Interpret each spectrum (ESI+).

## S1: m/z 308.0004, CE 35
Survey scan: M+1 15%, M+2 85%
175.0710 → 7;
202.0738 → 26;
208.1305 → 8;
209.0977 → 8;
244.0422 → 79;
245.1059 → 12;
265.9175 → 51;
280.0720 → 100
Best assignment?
Reads as inorganic or metal-containing ion. A better scan would help confirm this. Elutes at 3.2 min.

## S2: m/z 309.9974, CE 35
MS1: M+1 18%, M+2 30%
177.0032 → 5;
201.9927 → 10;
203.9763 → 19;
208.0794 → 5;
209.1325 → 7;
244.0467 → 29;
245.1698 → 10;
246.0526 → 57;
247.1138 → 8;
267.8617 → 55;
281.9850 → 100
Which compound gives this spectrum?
Reads as inorganic or metal-containing ion. A better scan would help confirm this. Elutes at 3.1 min.

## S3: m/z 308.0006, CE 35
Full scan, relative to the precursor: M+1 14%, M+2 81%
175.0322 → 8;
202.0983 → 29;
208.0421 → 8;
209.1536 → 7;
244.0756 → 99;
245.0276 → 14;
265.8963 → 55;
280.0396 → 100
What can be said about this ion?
Reads as inorganic or metal-containing ion. A better scan would help confirm this. Elutes at 3.1 min.

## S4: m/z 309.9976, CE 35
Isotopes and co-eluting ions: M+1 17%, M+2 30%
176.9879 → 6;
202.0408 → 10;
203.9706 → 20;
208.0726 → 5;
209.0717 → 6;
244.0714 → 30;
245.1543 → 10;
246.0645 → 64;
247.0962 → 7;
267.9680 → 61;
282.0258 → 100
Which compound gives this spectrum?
Reads as inorganic or metal-containing ion. A better scan would help confirm this. Elutes at 3.1 min.

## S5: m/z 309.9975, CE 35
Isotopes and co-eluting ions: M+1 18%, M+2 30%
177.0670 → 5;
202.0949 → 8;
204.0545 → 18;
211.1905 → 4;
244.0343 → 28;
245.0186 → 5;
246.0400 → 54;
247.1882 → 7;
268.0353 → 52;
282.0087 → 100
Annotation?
Reads as inorganic or metal-containing ion. A better scan would help confirm this. Elutes at 3.1 min.

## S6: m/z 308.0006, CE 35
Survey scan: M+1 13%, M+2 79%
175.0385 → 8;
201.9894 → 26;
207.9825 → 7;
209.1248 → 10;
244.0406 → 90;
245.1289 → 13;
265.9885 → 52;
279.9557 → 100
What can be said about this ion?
Reads as inorganic or metal-containing ion. A better scan would help confirm this. Elutes at 3.1 min.

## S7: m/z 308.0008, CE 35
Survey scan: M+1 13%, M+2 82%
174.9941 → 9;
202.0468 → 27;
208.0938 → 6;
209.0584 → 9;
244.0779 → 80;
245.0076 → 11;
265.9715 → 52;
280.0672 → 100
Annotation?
Reads as inorganic or metal-containing ion. A better scan would help confirm this. Elutes at 3.1 min.

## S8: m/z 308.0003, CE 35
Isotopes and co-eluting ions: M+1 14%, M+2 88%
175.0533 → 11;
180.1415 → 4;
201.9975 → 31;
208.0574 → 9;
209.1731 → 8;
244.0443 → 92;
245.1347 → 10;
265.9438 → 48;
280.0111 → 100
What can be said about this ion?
Reads as inorganic or metal-containing ion. A better scan would help confirm this. Elutes at 3.2 min.

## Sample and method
Study organism: Brassica oleracea var. capitata
Instrument: LTQ-FT (Thermo Fisher Scientific)
Run details: organism: Brassica oleracea var. capitata; tissue: leaf; cultivar: K7-705
Project: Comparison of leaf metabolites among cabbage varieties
